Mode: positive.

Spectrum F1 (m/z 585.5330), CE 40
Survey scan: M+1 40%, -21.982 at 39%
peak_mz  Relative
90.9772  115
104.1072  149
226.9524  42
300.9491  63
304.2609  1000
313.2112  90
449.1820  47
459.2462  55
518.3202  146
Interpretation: Ion formula probably C36H70N2NaO2+. A better scan would help confirm this. (p = 0.87). Elutes at 10.2 min.
Assigned peaks: 104.1072 C5H14NO+ | 304.2609 C18H35NNaO+

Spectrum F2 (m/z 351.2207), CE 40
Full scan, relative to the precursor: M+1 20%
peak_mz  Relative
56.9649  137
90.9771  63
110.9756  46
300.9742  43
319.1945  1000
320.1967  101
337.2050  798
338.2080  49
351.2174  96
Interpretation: Losses from the precursor: CH4O to 319.1945. Tentative formulas, best first: C17H35O5S+ 0.28. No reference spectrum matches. Elutes at 10.2 min.

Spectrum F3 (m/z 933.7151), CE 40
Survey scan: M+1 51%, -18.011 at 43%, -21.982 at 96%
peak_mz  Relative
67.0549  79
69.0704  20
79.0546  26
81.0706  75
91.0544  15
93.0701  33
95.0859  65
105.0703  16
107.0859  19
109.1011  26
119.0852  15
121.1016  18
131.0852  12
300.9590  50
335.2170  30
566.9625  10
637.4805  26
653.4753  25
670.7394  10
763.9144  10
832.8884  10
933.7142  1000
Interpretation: Ion formula probably C57H98NaO8+. Elutes at 10.2 min.
Assigned peaks: 67.0549 C5H7+ | 69.0704 C5H9+ | 79.0546 C6H7+ | 81.0706 C6H9+ | 91.0544 C7H7+ | 93.0701 C7H9+ | 95.0859 C7H11+ | 105.0703 C8H9+ | 107.0859 C8H11+ | 109.1011 C8H13+ | 119.0852 C9H11+ | 121.1016 C9H13+ | 131.0852 C10H11+ | 637.4805 C39H66NaO5+ | 653.4753 C39H66NaO6+ | 933.7142 precursor

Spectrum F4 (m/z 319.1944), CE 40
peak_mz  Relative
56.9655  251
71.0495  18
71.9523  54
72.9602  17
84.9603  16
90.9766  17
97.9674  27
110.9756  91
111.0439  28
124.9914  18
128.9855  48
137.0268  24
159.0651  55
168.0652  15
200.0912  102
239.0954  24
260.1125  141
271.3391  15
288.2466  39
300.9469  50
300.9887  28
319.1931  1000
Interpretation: Fragments with one fitting formula: 71.0495 C4H7O+. No formula scored well. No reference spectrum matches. The spectrum may be mixed. Elutes at 10.2 min.

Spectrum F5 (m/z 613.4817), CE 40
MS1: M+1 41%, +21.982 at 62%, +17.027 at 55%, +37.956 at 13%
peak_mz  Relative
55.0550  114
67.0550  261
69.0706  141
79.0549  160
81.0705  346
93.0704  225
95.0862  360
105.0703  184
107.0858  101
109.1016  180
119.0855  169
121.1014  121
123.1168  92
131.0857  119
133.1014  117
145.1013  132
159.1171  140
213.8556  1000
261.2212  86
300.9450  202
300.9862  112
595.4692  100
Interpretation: The ion is C39H65O5+. (p = 0.99). Elutes at 10.2 min.
Assigned peaks: 55.0550 C4H7+ | 67.0550 C5H7+ | 69.0706 C5H9+ | 79.0549 C6H7+ | 81.0705 C6H9+ | 93.0704 C7H9+ | 95.0862 C7H11+ | 105.0703 C8H9+ | 107.0858 C8H11+ | 109.1016 C8H13+ | 119.0855 C9H11+ | 121.1014 C9H13+ | 123.1168 C9H15+ | 131.0857 C10H11+ | 133.1014 C10H13+ | 145.1013 C11H13+ | 159.1171 C12H15+ | 261.2212 C18H29O+

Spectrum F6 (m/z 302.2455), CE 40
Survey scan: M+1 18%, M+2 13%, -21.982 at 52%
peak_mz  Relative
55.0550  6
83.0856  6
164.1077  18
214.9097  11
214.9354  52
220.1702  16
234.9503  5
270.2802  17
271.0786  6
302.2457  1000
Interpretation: The ion is C18H33NNaO+. Another ion of the same compound would help confirm this. Elutes at 10.2 min.

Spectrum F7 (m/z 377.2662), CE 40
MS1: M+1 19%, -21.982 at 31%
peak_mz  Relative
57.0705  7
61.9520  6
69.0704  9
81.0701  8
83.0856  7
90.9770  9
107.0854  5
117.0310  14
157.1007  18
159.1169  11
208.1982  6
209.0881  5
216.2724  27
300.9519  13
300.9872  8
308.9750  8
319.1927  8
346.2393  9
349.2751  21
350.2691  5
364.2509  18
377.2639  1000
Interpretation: Fragments with one fitting formula: 159.1169 C12H15+, 107.0854 C8H11+, 83.0856 C6H11+, 81.0701 C6H9+, 69.0704 C5H9+, 57.0705 C4H9+. No formula scored well. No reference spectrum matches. Elutes at 10.2 min.

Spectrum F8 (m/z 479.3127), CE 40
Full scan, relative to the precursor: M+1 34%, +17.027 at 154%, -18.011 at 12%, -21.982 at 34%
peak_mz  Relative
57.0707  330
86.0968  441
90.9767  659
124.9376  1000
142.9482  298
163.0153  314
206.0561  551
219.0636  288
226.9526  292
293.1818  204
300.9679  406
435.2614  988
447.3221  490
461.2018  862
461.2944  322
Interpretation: Fragments with one fitting formula: 86.0968 C5H12N+, 57.0707 C4H9+. Often a marker: 86.0968 (leucine or isoleucine immonium); isomers are possible. No formula scored well. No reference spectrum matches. Elutes at 10.2 min.

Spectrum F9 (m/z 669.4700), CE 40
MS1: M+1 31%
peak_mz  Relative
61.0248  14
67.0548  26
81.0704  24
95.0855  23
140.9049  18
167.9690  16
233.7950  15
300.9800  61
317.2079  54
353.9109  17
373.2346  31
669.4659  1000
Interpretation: Fragments with one fitting formula: 95.0855 C7H11+, 81.0704 C6H9+, 67.0548 C5H7+. No formula scored well. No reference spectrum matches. Elutes at 10.2 min.

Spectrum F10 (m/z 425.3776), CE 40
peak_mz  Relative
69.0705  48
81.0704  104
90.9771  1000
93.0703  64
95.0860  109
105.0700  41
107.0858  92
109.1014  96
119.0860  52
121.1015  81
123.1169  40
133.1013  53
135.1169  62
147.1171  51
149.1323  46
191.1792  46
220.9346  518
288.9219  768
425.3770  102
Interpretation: The ion is C30H49O+. Some main peaks are unassigned, so the spectrum may be mixed. The spectrum may be mixed. Elutes at 10.2 min.

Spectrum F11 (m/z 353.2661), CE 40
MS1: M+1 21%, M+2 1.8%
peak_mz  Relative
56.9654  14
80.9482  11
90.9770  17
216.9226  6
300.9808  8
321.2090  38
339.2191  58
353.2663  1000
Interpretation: Ion formula probably C19H38NaO4+. A better scan would help confirm this. Elutes at 10.2 min.

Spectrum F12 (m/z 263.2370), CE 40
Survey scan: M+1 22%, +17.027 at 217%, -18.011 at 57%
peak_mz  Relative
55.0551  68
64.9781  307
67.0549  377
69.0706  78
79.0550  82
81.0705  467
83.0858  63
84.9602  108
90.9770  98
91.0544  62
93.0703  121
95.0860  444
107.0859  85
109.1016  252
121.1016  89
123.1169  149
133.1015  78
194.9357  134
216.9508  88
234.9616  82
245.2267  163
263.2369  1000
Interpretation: The ion is C18H31O+. (p = 1.00). Elutes at 10.2 min.
Assigned peaks: 55.0551 C4H7+ | 67.0549 C5H7+ | 69.0706 C5H9+ | 79.0550 C6H7+ | 81.0705 C6H9+ | 83.0858 C6H11+ | 91.0544 C7H7+ | 93.0703 C7H9+ | 95.0860 C7H11+ | 107.0859 C8H11+ | 109.1016 C8H13+ | 121.1016 C9H13+ | 123.1169 C9H15+ | 133.1015 C10H13+ | 245.2267 C18H29+ loss of H2O | 263.2369 precursor

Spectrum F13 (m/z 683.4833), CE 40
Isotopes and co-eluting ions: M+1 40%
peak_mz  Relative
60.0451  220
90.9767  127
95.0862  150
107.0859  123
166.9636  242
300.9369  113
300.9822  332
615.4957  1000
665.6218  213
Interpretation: Fragments with one fitting formula: 107.0859 C8H11+, 95.0862 C7H11+, 60.0451 C2H6NO+. No formula scored well. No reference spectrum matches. Elutes at 10.2 min.

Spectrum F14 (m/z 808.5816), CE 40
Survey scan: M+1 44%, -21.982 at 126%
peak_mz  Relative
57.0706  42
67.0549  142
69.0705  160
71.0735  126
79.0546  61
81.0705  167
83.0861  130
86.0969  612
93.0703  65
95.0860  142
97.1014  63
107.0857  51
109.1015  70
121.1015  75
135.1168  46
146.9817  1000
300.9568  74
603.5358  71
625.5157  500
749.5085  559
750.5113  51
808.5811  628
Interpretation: Ion formula probably C44H84NNaO8P+. (p = 0.77). Elutes at 10.2 min.
Assigned peaks: 57.0706 C4H9+ | 67.0549 C5H7+ | 69.0705 C5H9+ | 79.0546 C6H7+ | 81.0705 C6H9+ | 83.0861 C6H11+ | 86.0969 C5H12N+ | 93.0703 C7H9+ | 95.0860 C7H11+ | 97.1014 C7H13+ | 107.0857 C8H11+ | 109.1015 C8H13+ | 121.1015 C9H13+ | 135.1168 C10H15+ | 146.9817 C2H5NaO4P+ | 749.5085 C41H75NaO8P+ loss of C3H9N | 808.5811 precursor

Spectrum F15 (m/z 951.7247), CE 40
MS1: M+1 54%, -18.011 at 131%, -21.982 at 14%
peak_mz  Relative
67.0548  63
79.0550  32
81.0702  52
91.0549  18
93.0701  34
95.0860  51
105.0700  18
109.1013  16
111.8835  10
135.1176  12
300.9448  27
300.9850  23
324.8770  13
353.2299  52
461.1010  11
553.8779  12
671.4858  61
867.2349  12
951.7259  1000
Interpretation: Ion formula probably C57H100NaO9+. Elutes at 10.2 min.
Assigned peaks: 67.0548 C5H7+ | 79.0550 C6H7+ | 81.0702 C6H9+ | 91.0549 C7H7+ | 93.0701 C7H9+ | 95.0860 C7H11+ | 105.0700 C8H9+ | 109.1013 C8H13+ | 135.1176 C10H15+ | 353.2299 C18H34NaO5+ | 671.4858 C39H68NaO7+ | 951.7259 precursor

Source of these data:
Source: Triticum aestivum
Acquired on: Thermo Q Exactive HF-X Orbitrap
Sample metadata: extract: 80% methanol; strain: Zhoumai 22; material: grain; method: positive polarity, C18; cultivar: ZM22; sample source: wheat grains
Dataset: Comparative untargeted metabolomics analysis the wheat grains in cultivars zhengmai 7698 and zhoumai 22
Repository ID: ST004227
